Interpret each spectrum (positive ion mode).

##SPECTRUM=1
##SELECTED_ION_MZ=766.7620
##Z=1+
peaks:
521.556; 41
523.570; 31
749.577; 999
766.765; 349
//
Ion formula probably C49H100NO4+. A better scan would help confirm this. Some main peaks are unassigned, so the spectrum may be mixed. RT = 28.9 min

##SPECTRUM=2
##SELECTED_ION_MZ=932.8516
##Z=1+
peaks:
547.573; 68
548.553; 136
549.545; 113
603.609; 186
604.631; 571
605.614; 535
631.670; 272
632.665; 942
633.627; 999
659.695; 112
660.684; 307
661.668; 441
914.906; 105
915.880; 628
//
Ion formula probably C59H112NO6+. The selected precursor is its M+2 isotope peak. RT = 28.9 min

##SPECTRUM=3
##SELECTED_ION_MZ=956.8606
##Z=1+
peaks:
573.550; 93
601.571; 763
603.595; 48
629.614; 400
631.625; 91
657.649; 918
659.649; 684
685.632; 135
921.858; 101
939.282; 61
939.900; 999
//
Ion formula probably C61H114NO6+. RT = 28.9 min

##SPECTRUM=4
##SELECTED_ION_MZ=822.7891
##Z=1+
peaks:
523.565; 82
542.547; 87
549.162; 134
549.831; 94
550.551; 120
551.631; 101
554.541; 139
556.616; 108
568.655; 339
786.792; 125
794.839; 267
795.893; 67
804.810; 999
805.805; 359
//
Ion formula probably C52H104NO5+. RT = 28.9 min

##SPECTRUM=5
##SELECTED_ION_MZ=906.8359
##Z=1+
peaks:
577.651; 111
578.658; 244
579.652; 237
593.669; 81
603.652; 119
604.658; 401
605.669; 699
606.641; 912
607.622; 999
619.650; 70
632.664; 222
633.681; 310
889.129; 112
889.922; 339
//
Ion formula probably C57H110NO6+. The selected precursor is its M+2 isotope peak. RT = 28.9 min

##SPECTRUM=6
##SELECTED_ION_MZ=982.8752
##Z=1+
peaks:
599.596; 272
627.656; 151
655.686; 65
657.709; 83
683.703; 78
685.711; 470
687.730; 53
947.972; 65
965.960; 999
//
Ion formula probably C63H116NO6+. A better scan would help confirm this. Some main peaks are unassigned, so the spectrum may be mixed. RT = 29.0 min

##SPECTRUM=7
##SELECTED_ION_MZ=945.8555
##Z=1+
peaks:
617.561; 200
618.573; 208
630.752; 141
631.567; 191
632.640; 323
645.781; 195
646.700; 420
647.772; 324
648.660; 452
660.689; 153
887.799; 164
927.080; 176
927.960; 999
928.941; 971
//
Ion formula C59H113N2O6+; adduct and structure open. This ion alone may not settle the call. RT = 29.0 min

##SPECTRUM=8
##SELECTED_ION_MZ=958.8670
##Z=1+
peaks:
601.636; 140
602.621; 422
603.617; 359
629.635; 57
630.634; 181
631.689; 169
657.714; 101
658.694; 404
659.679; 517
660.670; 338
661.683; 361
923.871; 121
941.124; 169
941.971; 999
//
Ion formula C61H114NO6+; adduct and structure open. The selected precursor is its M+2 isotope peak. RT = 29.0 min

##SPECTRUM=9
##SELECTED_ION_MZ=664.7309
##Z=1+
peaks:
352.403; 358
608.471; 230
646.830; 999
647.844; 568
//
Likely inorganic or metal-containing ion. A better scan would help confirm this. Estimated probability 0.78. RT = 29.0 min

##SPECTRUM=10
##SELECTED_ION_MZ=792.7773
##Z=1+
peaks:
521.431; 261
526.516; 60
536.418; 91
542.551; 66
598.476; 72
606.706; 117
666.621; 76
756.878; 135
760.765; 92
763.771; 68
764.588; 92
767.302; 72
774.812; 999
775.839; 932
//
Ion formula probably C51H102NO4+. A better scan would help confirm this. RT = 29.0 min

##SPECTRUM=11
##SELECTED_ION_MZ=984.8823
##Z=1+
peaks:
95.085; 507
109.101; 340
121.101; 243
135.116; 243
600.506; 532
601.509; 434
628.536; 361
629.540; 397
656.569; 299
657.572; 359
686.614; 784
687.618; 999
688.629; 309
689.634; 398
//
Ion formula probably C63H116NO6+. The selected precursor is its M+2 isotope peak. RT = 29.0 min

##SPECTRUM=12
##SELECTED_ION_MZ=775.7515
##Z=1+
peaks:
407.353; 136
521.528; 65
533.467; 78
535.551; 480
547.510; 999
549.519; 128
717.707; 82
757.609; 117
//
Ion formula probably C51H99O4+. This ion alone may not settle the call. Estimated probability 0.60. RT = 29.0 min.
Fragment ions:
  521.528: C35H69O2+
  547.510: C36H67O3+
  717.707: C48H93O3+ loss of C3H6O

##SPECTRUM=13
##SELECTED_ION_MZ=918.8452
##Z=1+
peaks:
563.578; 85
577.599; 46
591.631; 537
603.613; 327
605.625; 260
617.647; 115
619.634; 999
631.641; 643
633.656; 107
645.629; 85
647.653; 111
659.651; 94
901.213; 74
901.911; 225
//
Ion formula probably C58H112NO6+. RT = 29.1 min

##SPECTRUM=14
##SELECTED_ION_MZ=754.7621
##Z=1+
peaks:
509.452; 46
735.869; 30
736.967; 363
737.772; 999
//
Ion formula probably C48H100NO4+. A better scan would help confirm this. Some main peaks are unassigned, so the spectrum may be mixed. RT = 29.2 min

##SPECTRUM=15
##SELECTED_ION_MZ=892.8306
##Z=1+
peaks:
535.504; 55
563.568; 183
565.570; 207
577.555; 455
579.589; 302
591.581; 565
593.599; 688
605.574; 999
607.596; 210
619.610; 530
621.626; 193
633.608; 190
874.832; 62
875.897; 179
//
Ion formula probably C56H110NO6+. A better scan would help confirm this. RT = 29.2 min

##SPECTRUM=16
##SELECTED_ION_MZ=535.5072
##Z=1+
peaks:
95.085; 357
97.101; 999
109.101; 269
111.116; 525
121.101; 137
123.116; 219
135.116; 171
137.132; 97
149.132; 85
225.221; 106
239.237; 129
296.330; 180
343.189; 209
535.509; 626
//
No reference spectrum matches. Formula candidates: C35H67O3+ 0.72. Assuming C35H67O3+: fragment formulas: 239.237 C16H31O+, 225.221 C15H29O+, 149.132 C11H17+, 137.132 C10H17+, 135.116 C10H15+, 123.116 C9H15+, 121.101 C9H13+, 111.116 C8H15+, 109.101 C8H13+, 97.101 C7H13+, 95.085 C7H11+. RT = 29.2 min

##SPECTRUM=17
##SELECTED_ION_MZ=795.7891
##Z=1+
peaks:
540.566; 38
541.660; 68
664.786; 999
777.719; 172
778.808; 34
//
Ion formula probably C50H103N2O4+. This ion alone may not settle the call. RT = 29.2 min

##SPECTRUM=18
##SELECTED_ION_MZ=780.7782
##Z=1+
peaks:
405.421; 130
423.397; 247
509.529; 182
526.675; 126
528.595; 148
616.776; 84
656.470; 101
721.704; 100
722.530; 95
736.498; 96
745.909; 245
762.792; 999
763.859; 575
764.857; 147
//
Ion formula probably C50H102NO4+. A better scan would help confirm this. RT = 29.3 min

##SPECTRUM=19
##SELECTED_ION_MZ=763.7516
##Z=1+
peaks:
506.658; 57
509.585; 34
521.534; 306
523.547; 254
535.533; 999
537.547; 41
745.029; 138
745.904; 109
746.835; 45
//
Ion formula probably C50H99O4+. A better scan would help confirm this. RT = 29.3 min

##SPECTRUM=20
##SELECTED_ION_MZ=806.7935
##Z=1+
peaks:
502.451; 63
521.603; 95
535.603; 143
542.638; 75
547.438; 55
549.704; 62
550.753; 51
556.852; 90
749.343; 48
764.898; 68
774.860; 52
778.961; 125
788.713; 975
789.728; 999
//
Ion formula probably C52H104NO4+. A better scan would help confirm this. RT = 29.3 min

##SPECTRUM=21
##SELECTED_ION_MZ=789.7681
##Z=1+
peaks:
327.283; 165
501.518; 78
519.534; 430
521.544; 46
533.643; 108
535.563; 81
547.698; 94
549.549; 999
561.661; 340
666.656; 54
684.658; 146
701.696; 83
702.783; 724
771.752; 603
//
Ion formula probably C52H101O4+. This ion alone may not settle the call. RT = 29.3 min

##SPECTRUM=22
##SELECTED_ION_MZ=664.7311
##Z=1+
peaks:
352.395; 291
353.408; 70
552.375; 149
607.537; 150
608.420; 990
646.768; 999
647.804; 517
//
Likely inorganic or metal-containing ion. A better scan would help confirm this. Estimated probability 0.78. RT = 29.3 min

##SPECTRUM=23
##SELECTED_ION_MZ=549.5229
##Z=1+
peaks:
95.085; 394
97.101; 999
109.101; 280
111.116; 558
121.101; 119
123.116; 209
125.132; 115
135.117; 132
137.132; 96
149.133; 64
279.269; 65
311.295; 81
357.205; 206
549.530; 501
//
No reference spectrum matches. Formula candidates: C36H69O3+ 0.80. Assuming C36H69O3+: assigned ions: 311.295 C20H39O2+, 279.269 C19H35O+, 149.133 C11H17+, 137.132 C10H17+, 135.117 C10H15+, 125.132 C9H17+, 123.116 C9H15+, 121.101 C9H13+, 111.116 C8H15+, 109.101 C8H13+, 97.101 C7H13+, 95.085 C7H11+. RT = 29.4 min

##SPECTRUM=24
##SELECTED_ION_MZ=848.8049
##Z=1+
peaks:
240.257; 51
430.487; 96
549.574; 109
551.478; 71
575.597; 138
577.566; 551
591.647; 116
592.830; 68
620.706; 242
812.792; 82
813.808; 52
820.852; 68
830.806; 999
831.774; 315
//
Ion C54H106NO5+, likely [M+H]+ of C54H105NO5; structure open. RT = 29.4 min

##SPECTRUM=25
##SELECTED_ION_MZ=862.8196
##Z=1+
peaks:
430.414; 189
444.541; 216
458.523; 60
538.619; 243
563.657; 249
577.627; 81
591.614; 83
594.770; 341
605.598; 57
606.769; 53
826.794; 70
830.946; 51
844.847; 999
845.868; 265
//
Ion formula probably C55H108NO5+. RT = 29.4 min

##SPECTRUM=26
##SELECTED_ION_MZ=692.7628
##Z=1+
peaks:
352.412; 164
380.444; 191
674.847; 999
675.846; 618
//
Likely inorganic or metal-containing ion. Estimated probability 0.65. RT = 29.5 min

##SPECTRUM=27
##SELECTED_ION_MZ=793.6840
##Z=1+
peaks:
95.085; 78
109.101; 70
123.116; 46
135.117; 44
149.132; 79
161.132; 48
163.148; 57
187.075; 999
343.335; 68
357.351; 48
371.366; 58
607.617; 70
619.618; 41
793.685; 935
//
Ion C56H89O2+, likely [M+H]+ of C56H88O2; structure open. Estimated probability 0.86. RT = 29.5 min.
Fragment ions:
  95.085: C7H11+
  109.101: C8H13+
  123.116: C9H15+
  135.117: C10H15+
  149.132: C11H17+
  161.132: C12H17+
  163.148: C12H19+
  187.075: C12H11O2+
  343.335: C25H43+
  357.351: C26H45+
  371.366: C27H47+
  607.617: C44H79+
  619.618: C45H79+
  793.685: C56H89O2+ precursor

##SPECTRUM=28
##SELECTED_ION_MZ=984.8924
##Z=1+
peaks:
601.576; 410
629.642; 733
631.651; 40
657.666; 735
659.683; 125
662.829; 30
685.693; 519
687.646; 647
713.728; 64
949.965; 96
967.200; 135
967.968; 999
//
Ion formula probably C63H118NO6+. RT = 29.6 min

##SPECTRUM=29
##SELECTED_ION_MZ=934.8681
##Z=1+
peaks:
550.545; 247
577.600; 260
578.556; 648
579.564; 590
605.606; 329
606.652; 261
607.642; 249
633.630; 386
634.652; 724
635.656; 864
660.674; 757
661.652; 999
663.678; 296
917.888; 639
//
Ion formula probably C59H114NO6+. The selected precursor is its M+2 isotope peak. RT = 29.6 min

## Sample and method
Source given for the study: soil microbial community
Instrument: LTQ Orbitrap Velos Pro
Treatment: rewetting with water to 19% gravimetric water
Material: arid grassland soil
Time: 10 min after wet-up
Method: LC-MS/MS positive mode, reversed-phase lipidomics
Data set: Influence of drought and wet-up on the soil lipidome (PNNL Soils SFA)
